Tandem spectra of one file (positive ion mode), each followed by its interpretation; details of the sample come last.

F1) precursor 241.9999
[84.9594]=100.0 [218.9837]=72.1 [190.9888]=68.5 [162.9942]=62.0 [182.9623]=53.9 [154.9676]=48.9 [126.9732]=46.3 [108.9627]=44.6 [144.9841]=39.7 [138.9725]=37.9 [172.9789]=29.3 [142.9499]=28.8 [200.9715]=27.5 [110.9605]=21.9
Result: Reads as inorganic or metal-containing ion. Elutes at 0.2 min.

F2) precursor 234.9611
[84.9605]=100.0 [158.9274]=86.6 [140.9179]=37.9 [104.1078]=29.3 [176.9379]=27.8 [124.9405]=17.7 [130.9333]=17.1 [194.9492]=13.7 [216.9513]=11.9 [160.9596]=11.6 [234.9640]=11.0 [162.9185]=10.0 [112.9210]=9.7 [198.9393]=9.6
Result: Reads as inorganic or metal-containing ion. Elutes at 0.2 min.

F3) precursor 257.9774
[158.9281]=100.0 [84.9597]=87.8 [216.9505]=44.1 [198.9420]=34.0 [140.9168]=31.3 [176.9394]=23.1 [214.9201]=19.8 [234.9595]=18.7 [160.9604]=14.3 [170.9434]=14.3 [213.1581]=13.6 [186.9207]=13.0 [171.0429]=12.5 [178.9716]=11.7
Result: Reads as inorganic or metal-containing ion. Elutes at 0.2 min.

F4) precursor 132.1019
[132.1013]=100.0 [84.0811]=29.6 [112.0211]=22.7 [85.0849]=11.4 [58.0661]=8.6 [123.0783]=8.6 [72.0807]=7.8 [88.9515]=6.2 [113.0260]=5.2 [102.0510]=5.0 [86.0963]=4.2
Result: Likely formula C6H13NO2 ([M+H]+, ion C6H14NO2+). Elutes at 0.2 min.

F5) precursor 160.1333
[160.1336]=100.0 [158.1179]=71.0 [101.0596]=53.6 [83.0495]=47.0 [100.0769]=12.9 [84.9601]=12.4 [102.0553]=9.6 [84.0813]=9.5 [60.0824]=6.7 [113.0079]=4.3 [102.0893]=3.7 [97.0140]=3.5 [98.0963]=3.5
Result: Ion formula C8H18NO2+; adduct and structure open. Elutes at 0.2 min.
Annotated peaks: 83.0495: C5H7O+ loss of C3H11NO; 84.0813: C5H10N+ loss of C3H8O2; 98.0963: C6H12N+ loss of C2H6O2; 101.0596: C5H9O2+ loss of C3H9N; 102.0553: C4H8NO2+ loss of C4H10; 160.1336: precursor

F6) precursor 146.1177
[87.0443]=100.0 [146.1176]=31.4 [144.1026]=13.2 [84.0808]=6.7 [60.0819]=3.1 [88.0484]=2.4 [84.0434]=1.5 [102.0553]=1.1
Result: [M]+ of C7H16NO2; best candidate, uncertain: Acetylcholine, CC(=O)OCC[N+](C)(C)C. Elutes at 0.3 min.
Possible structures for C7H16NO2 [M]+ (probability): 0.57 Acetylcholine, CC(=O)OCC[N+](C)(C)C; 0.09 Deoxycarnitine, C[N+](C)(C)CCCC(=O)O; 0.34 something else
Annotated peaks: 84.0808: C5H10N+ loss of C2H6O2; 87.0443: C4H7O2+ loss of C3H9N; 146.1176: precursor

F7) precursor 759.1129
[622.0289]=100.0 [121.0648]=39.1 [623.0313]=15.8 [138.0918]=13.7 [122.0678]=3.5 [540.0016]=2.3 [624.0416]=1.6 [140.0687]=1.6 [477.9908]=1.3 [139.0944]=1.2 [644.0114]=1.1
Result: By mass alone: 138.0918 C8H12NO+, 121.0648 C8H9O+. No confident formula. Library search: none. Elutes at 0.5 min.

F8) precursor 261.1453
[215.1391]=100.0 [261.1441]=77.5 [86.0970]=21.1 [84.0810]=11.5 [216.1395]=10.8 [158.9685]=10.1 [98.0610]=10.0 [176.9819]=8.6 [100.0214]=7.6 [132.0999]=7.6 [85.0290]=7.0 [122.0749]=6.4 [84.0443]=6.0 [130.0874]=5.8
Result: Likely formula C11H20N2O5 ([M+H]+, ion C11H21N2O5+). Likely class: Carboxylic acids and derivatives. Elutes at 0.6 min.
Annotated peaks: 84.0443: C4H6NO+ loss of C7H15NO4; 84.0810: C5H10N+ loss of C6H11NO5; 85.0290: C4H5O2+ loss of C7H16N2O3; 86.0970: C5H12N+ loss of C6H9NO5; 98.0610: C5H8NO+ loss of C6H13NO4; 130.0874: C6H12NO2+ loss of C5H9NO3; 215.1391: C10H19N2O3+ loss of CH2O2; 261.1441: precursor

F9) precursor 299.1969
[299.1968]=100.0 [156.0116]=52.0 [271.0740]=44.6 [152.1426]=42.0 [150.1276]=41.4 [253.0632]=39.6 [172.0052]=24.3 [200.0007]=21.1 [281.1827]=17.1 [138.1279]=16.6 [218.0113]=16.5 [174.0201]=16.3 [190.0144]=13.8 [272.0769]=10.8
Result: Ion formula C15H27N2O4+; adduct and structure open. A better scan would help confirm this. Much of the strong signal is not assigned to this ion. Elutes at 0.9 min.

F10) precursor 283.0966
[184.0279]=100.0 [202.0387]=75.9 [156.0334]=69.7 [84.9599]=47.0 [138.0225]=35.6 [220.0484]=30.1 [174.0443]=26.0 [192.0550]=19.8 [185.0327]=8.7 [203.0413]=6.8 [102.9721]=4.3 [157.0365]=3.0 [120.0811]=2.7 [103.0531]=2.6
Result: Likely calcium adduct ion: CaC11H19N2O4+. Elutes at 0.9 min.

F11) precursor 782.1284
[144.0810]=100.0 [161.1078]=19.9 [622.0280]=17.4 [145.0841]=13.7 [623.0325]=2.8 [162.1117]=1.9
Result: By mass alone: 161.1078 C10H13N2+, 144.0810 C10H10N+. No confident formula. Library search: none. Elutes at 2.4 min.

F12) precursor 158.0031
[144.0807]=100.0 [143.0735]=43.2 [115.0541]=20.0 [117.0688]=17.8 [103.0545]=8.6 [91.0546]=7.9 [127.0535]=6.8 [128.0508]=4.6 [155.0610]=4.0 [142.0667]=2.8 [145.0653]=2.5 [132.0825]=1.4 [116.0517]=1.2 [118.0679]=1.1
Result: No confident formula. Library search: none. Elutes at 2.4 min.

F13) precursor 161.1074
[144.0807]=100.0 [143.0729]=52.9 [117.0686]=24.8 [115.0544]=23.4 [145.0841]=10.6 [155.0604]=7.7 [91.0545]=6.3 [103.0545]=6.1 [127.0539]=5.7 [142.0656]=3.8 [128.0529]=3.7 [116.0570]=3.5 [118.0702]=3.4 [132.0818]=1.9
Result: Likely Tryptamine, NCCc1c[nH]c2ccccc12 (C10H12N2, [M+H]+). Likely class: Indoles and derivatives. Elutes at 2.4 min.
Possible structures for C10H12N2 [M+H]+ (probability): 0.83 Tryptamine, NCCc1c[nH]c2ccccc12; 0.17 something else
Annotated peaks: 91.0545: C7H7+ loss of C3H6N2; 103.0545: C8H7+ loss of C2H6N2; 115.0544: C9H7+ loss of CH6N2; 143.0729: C10H9N+•; 144.0807: C10H10N+ loss of NH3

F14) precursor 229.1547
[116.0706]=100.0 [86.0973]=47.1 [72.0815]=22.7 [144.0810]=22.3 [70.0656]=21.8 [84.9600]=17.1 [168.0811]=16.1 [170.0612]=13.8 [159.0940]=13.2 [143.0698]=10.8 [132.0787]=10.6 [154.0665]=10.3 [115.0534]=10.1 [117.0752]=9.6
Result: Likely formula C11H20N2O3 ([M+H]+, ion C11H21N2O3+). Likely class: Carboxylic acids and derivatives. Elutes at 2.5 min.
Possible structures for C11H20N2O3 [M+H]+ (probability): 0.16 Leucylproline, CC(C)CC(N)C(=O)N1CCCC1C(=O)O; 0.04 H-Ile-Pro-OH, CCC(C)C(N)C(=O)N1CCCC1C(=O)O; 0.80 something else
Annotated peaks: 70.0656: C4H8N+ loss of C7H13NO3; 72.0815: C4H10N+ loss of C7H11NO3; 86.0973: C5H12N+ loss of C6H9NO3; 116.0706: C5H10NO2+ loss of C6H11NO; 143.0698: C7H11O3+ loss of C4H10N2; 144.0810: C10H10N+ loss of CH11NO3

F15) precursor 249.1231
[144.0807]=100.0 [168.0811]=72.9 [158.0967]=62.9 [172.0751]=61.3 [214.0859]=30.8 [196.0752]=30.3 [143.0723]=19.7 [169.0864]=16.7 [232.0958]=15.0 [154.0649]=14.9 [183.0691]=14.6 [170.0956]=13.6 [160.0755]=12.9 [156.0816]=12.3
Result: Likely formula C13H16N2O3 ([M+H]+, ion C13H17N2O3+). Elutes at 2.5 min.
Possible structures for C13H16N2O3 [M+H]+ (probability): 0.26 2-amino-3-[2-(2-hydroxyethyl)-1H-indol-3-yl]propanoic acid, NC(Cc1c(CCO)[nH]c2ccccc12)C(=O)O; 0.06 NC(CC12COCC1Nc1ccccc12)C(=O)O; 0.04 NC(CC12CCOC1Nc1ccccc12)C(=O)O; 0.04 NC(CC12OCCC1Nc1ccccc12)C(=O)O; 0.60 something else
Annotated peaks: 143.0723: C10H9N+•; 144.0807: C10H10N+ loss of C3H7NO3; 154.0649: C11H8N+ loss of C2H9NO3; 156.0816: C11H10N+ loss of C2H7NO3; 158.0967: C11H12N+ loss of C2H5NO3; 160.0755: C10H10NO+ loss of C3H7NO2; 168.0811: C12H10N+ loss of CH7NO3; 172.0751: C11H10NO+ loss of C2H7NO2; 183.0691: C12H9NO+•; 196.0752: C13H10NO+ loss of 2 H2O + NH3; 214.0859: C13H12NO2+ loss of H2O + NH3

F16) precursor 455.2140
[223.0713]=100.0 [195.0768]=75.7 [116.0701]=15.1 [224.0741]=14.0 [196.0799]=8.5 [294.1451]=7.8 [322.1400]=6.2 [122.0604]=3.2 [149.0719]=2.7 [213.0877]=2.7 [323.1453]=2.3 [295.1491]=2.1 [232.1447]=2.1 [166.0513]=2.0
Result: Ion formula probably C20H31N4O8+. The call may need more than this one scan. Elutes at 2.6 min.
Annotated peaks: 116.0701: C5H10NO2+; 195.0768: C9H11N2O3+; 223.0713: C10H11N2O4+; 294.1451: C14H20N3O4+ loss of C6H11NO4; 322.1400: C15H20N3O5+ loss of C5H11NO3

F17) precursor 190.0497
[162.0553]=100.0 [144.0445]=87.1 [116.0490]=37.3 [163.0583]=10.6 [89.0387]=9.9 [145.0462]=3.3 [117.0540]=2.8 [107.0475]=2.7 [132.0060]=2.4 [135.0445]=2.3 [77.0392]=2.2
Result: Likely Kynurenic acid, O=C(O)c1cc(=O)c2ccccc2[nH]1 (C10H7NO3, [M+H]+). Likely class: Quinolines and derivatives. Elutes at 2.6 min.
Possible structures for C10H7NO3 [M+H]+ (probability): 0.78 Kynurenic acid, O=C(O)c1cc(=O)c2ccccc2[nH]1; 0.05 8-hydroxy-2-quinolinecarboxylic acid, O=C(O)c1ccc2cccc(O)c2n1; 0.17 something else
Annotated peaks: 89.0387: C7H5+ loss of C3H3NO3; 116.0490: C8H6N+ loss of C2H2O3; 144.0445: C9H6NO+ loss of CH2O2; 162.0553: C9H8NO2+ loss of CO

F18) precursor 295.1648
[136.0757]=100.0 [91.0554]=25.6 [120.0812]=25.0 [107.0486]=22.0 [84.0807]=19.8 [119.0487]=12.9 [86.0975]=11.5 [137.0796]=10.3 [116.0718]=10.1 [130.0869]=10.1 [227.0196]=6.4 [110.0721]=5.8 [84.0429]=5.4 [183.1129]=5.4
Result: [M+H]+ of C15H22N2O4; probably H-Tyr-Leu-OH, CC(C)CC(NC(=O)C(N)Cc1ccc(O)cc1)C(=O)O or a near isomer. Likely class: Carboxylic acids and derivatives. Elutes at 2.6 min.
Annotated peaks: 84.0807: C5H10N+; 86.0975: C5H12N+; 107.0486: C7H7O+ loss of C8H16N2O3; 119.0487: C8H7O+ loss of C7H16N2O3; 120.0812: C8H10N+ loss of C7H13NO4; 130.0869: C6H12NO2+ loss of C9H11NO2; 136.0757: C8H10NO+ loss of C7H13NO3; 183.1129: C9H15N2O2+ loss of C6H8O2

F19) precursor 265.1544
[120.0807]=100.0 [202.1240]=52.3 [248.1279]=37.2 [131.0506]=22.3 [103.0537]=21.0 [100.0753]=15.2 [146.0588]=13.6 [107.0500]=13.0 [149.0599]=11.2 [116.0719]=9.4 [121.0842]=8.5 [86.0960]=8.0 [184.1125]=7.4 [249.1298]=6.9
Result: Likely 2-(5-aminopentanoylamino)-3-phenylpropanoic acid, NCCCCC(=O)NC(Cc1ccccc1)C(=O)O (C14H20N2O3, [M+H]+). Likely class: Carboxylic acids and derivatives. Elutes at 2.8 min.
Possible structures for C14H20N2O3 [M+H]+ (probability): 0.73 2-(5-aminopentanoylamino)-3-phenylpropanoic acid, NCCCCC(=O)NC(Cc1ccccc1)C(=O)O; 0.27 something else
Annotated peaks: 86.0960: C5H12N+ loss of C9H9NO3; 100.0753: C5H10NO+ (piece *C(=O)CCCCN); 103.0537: C8H7+ loss of C6H14N2O3; 107.0500: C7H7O+ loss of C7H14N2O2; 120.0807: C8H10N+ phenylalanine immonium; 149.0599: C9H9O2+ (piece *C(Cc1ccccc1)C(=O)O); 184.1125: C13H14N+ loss of CH7NO3; 248.1279: C14H18NO3+ loss of NH3

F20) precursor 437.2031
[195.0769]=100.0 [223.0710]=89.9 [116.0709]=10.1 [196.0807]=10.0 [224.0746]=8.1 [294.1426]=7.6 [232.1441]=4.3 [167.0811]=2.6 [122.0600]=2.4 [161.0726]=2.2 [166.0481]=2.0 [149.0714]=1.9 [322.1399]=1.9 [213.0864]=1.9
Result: Ion formula probably C20H29N4O7+. Elutes at 2.9 min.
Annotated peaks: 116.0709: C5H10NO2+; 195.0769: C9H11N2O3+; 223.0710: C10H11N2O4+; 232.1441: C13H18N3O+

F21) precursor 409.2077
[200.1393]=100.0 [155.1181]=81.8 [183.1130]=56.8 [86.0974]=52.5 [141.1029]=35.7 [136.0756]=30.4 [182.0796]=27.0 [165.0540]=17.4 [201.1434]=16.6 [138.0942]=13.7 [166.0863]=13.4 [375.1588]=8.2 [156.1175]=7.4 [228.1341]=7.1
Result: [M+H]+ of C19H28N4O6; a weak lead is Asn-Leu-Tyr, CC(C)CC(NC(=O)C(N)CC(N)=O)C(=O)NC(Cc1ccc(O)cc1)C(=O)O or something close to it. Likely class: Polypeptides. Elutes at 2.9 min.
Possible structures for C19H28N4O6 [M+H]+ (probability): 0.42 Asn-Leu-Tyr, CC(C)CC(NC(=O)C(N)CC(N)=O)C(=O)NC(Cc1ccc(O)cc1)C(=O)O; 0.10 Asn-Ile-Tyr, CCC(C)C(NC(=O)C(N)CC(N)=O)C(=O)NC(Cc1ccc(O)cc1)C(=O)O; 0.48 something else
Annotated peaks: 86.0974: C5H12N+; 136.0756: C8H10NO+; 141.1029: C7H13N2O+; 155.1181: C8H15N2O+; 165.0540: C9H9O3+; 166.0863: C9H12NO2+; 183.1130: C9H15N2O2+; 200.1393: C9H18N3O2+; 228.1341: C10H18N3O3+ loss of C9H11NO3

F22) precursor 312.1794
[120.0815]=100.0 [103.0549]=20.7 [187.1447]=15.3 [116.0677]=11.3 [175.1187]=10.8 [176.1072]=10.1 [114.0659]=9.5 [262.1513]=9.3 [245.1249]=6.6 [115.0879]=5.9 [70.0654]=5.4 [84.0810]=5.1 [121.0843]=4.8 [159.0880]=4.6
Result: By mass alone: 120.0815 C8H10N+, 114.0659 C4H8N3O+, 103.0549 C8H7+, 84.0810 C5H10N+, 70.0654 C4H8N+. Possible markers: 120.0815 (phenylalanine immonium). No confident formula. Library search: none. Elutes at 2.9 min.

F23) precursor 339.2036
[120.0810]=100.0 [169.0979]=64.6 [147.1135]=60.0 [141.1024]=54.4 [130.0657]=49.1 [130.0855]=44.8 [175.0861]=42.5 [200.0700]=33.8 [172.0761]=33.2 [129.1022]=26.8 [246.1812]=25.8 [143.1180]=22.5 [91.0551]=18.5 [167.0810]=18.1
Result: By mass alone: 169.0979 C8H13N2O2+, 147.1135 C6H15N2O2+, 143.1180 C7H15N2O+, 141.1024 C7H13N2O+, 130.0657 C9H8N+, 129.1022 C6H13N2O+, 120.0810 C8H10N+. Possible markers: 130.0657 (indole methylene), 120.0810 (phenylalanine immonium). No confident formula. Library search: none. Elutes at 3.0 min.

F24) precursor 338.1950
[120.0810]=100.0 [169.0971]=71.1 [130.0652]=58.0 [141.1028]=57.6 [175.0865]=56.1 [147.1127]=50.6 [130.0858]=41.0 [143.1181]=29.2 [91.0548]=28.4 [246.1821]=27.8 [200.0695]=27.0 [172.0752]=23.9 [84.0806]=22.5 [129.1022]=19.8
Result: By mass alone: 147.1127 C6H15N2O2+, 143.1181 C7H15N2O+, 141.1028 C7H13N2O+, 130.0652 C9H8N+, 129.1022 C6H13N2O+, 120.0810 C8H10N+, 91.0548 C7H7+, 84.0806 C5H10N+. Possible markers: 130.0652 (indole methylene), 120.0810 (phenylalanine immonium), 91.0548 (benzyl or tropylium). No confident formula. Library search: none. Elutes at 3.0 min.

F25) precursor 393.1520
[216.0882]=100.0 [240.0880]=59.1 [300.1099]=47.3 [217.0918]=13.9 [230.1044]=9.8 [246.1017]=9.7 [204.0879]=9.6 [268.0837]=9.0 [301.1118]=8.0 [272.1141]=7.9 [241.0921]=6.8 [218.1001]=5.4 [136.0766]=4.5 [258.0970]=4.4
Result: [M+H]+ of C16H20N6O6; best candidate, uncertain: COC(=O)NC(C(=O)OC)C(O)Cc1c(C)nc2n(C)c3nc[nH]c3c(=O)n12. Elutes at 3.1 min.
Possible structures for C16H20N6O6 [M+H]+ (probability): 0.65 COC(=O)NC(C(=O)OC)C(O)Cc1c(C)nc2n(C)c3nc[nH]c3c(=O)n12; 0.03 COC(=O)NC(CC(O)c1c(C)nc2n(C)c3nc[nH]c3c(=O)n12)C(=O)OC (in silico); 0.32 something else
Annotated peaks: 136.0766: C8H10NO+; 216.0882: C10H10N5O+ loss of C6H11NO5; 230.1044: C11H12N5O+ loss of C5H9NO5; 240.0880: C12H10N5O+ loss of C4H11NO5; 258.0970: C11H16NO6+ loss of C5H5N5; 268.0837: C13H10N5O2+ loss of C3H11NO4; 300.1099: C14H14N5O3+ loss of C2H7NO3

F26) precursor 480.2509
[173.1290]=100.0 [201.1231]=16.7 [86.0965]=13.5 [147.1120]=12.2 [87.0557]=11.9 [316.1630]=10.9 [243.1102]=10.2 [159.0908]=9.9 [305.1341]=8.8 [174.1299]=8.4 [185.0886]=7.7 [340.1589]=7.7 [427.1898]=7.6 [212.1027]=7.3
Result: By mass alone: 173.1290 C8H17N2O2+, 87.0557 C3H7N2O+, 86.0965 C5H12N+. No confident formula. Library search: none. Elutes at 3.1 min.

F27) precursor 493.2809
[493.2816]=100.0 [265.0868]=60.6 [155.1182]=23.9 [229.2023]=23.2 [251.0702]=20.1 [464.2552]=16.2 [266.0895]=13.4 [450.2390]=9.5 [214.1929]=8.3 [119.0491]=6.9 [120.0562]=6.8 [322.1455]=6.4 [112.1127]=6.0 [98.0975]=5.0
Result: [M+H]+ of C28H36N4O4; a weak lead is O=C1CC2NCCCNCCCCN(CCCN1)C(=O)C1c3c(cccc32)OC1c1ccc(O)cc1 or something close to it. Elutes at 3.2 min.
Possible structures for C28H36N4O4 [M+H]+ (probability): 0.27 O=C1C2c3cc(ccc3OC2c2ccc(O)cc2)C2CC(O)=NCCCN1CCCCNCCCN2; 0.15 O=C1CC2NCCCNCCCCN(CCCN1)C(=O)C=Cc1ccc(O)c(c1)Oc1ccc2cc1; 0.14 O=C1CC2NCCCNCCCCN(CCCN1)C(=O)C1c3c(cccc32)OC1c1ccc(O)cc1; 0.44 something else
Annotated peaks: 98.0975: C6H12N+; 112.1127: C7H14N+; 119.0491: C8H7O+; 120.0562: C6H6N3+; 155.1182: C8H15N2O+; 229.2023: C11H25N4O+; 251.0702: C16H11O3+; 265.0868: C17H13O3+; 450.2390: C26H32N3O4+ loss of C2H5N; 464.2552: C27H34N3O4+ loss of CH3N; 493.2816: precursor

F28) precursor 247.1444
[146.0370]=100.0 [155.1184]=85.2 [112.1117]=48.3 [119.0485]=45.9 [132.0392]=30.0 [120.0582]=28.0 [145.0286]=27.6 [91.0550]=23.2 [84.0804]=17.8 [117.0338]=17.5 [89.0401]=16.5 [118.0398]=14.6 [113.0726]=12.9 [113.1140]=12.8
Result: Formula candidates: C14H19N2O2+ (50% of fragment height). Under C14H19N2O2+: peaks explained: 155.1184 C8H15N2O+, 145.0286 C9H5O2+, 119.0485 C8H7O+, 117.0338 C8H5O+, 112.1117 C7H14N+, 91.0550 C7H7+, 84.0804 C5H10N+. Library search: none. Elutes at 3.3 min.

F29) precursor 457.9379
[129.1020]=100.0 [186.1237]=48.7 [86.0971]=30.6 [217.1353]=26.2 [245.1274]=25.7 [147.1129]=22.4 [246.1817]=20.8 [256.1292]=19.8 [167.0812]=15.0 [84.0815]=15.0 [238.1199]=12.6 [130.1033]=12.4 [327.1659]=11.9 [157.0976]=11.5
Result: By mass alone: 157.0976 C7H13N2O2+, 147.1129 C6H15N2O2+, 129.1020 C6H13N2O+, 86.0971 C5H12N+, 84.0815 C5H10N+. Possible markers: 86.0971 (leucine or isoleucine immonium). No confident formula. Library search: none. Elutes at 3.3 min.

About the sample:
Species: Acinonyx jubatus
Instrument: maXis
Method: C18 positive ESI maXis
Health: healthy
Treatment: diet change to new meat diet
Time: DAY 6
Material: feces
Title: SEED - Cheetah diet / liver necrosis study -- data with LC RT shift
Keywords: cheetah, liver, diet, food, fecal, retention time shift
